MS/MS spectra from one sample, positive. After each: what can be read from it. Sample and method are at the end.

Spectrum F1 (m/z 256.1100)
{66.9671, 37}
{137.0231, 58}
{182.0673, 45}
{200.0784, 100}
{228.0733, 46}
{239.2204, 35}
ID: Ion formula probably C13H19ClNO2+. This scan alone may not settle the call. Elutes at 8.5 min.

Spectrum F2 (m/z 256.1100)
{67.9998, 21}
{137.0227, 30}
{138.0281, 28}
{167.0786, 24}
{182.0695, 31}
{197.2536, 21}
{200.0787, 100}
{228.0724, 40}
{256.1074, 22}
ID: Ion formula probably C13H19ClNO2+. This scan alone may not settle the call. Elutes at 8.6 min.

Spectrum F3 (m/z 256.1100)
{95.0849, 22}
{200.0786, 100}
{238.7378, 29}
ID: Ion formula probably C13H19ClNO2+. This scan alone may not settle the call. Elutes at 8.6 min.

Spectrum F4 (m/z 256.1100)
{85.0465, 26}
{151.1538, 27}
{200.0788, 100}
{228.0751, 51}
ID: Ion formula probably C13H19ClNO2+. This scan alone may not settle the call. Elutes at 8.5 min.

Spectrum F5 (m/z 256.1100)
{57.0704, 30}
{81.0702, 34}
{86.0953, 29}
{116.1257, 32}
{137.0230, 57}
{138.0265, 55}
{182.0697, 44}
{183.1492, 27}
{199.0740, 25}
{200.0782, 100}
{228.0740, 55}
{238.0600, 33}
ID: Ion formula probably C13H19ClNO2+. This scan alone may not settle the call. Elutes at 8.5 min.

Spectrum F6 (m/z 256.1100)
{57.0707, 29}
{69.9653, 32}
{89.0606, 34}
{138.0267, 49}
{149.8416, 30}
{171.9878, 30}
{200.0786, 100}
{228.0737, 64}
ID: Ion formula probably C13H19ClNO2+. This scan alone may not settle the call. Elutes at 8.5 min.

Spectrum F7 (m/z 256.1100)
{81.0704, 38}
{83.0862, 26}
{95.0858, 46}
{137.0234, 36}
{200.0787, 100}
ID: Ion formula probably C13H19ClNO2+. This scan alone may not settle the call. Elutes at 8.4 min.
Peak formulas, by exact mass: 81.0704 C6H9+ | 83.0862 C6H11+ | 95.0858 C7H11+

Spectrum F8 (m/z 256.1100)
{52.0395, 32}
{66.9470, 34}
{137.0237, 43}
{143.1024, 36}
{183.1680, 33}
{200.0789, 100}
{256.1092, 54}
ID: Ion formula probably C13H19ClNO2+. This scan alone may not settle the call. Elutes at 8.6 min.

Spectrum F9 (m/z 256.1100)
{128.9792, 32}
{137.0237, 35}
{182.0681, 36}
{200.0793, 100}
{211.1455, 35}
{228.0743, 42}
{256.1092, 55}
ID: Ion formula probably C13H19ClNO2+. This scan alone may not settle the call. Elutes at 8.6 min.

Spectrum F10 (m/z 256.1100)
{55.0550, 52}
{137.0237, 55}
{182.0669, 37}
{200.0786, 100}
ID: Ion formula probably C13H19ClNO2+. This scan alone may not settle the call. Elutes at 8.5 min.

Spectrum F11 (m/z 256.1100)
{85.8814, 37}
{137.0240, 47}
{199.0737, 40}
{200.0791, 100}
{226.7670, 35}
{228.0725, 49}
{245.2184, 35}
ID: Ion formula probably C13H19ClNO2+. This scan alone may not settle the call. Elutes at 8.6 min.

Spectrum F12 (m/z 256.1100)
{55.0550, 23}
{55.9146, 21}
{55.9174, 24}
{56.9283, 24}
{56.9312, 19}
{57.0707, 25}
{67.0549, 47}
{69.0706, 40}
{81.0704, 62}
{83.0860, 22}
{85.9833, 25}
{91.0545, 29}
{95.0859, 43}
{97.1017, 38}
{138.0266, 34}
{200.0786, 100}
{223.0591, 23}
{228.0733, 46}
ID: Ion formula probably C13H19ClNO2+. This scan alone may not settle the call. Elutes at 8.5 min.
Peak formulas, by exact mass: 55.0550 C4H7+ | 57.0707 C4H9+ | 67.0549 C5H7+ | 69.0706 C5H9+ | 81.0704 C6H9+ | 83.0860 C6H11+ | 91.0545 C7H7+ | 95.0859 C7H11+ | 97.1017 C7H13+

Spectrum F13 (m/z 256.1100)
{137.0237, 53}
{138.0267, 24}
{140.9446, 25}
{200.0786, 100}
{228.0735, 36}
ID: Ion formula probably C13H19ClNO2+. This scan alone may not settle the call. Elutes at 8.6 min.

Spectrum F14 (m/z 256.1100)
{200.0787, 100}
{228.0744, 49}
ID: Ion formula probably C13H19ClNO2+. This scan alone may not settle the call. Elutes at 8.4 min.

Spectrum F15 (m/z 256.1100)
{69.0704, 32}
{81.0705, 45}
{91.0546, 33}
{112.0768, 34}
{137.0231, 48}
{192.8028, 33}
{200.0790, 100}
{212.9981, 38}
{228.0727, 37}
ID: Ion formula probably C13H19ClNO2+. This scan alone may not settle the call. Elutes at 8.4 min.

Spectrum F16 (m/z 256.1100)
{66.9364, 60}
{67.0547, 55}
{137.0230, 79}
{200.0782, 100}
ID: Ion formula probably C13H19ClNO2+. This scan alone may not settle the call. Elutes at 8.5 min.

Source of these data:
MS platform: Q Exactive Plus
Method: positive mode, Q Exactive Plus
Dose: 10 uM
Material: carnitine standard
Extract: 50% ethanol
Run type: standard
Treatment: carnitine spot, 10 uM
Data set: Swab revision data redo 11 22 2022 backup data
